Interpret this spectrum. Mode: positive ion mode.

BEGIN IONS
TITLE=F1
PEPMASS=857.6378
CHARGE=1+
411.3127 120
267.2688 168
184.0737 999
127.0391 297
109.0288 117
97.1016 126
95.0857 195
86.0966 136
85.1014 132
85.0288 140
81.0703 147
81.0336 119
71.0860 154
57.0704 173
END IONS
Fragments with one fitting formula: 127.0391 C6H7O3+, 109.0288 C6H5O2+, 97.1016 C7H13+, 95.0857 C7H11+, 86.0966 C5H12N+, 85.1014 C6H13+, 85.0288 C4H5O2+, 81.0703 C6H9+, 81.0336 C5H5O+, 71.0860 C5H11+, 57.0704 C4H9+. It comes off at 7.7 min.
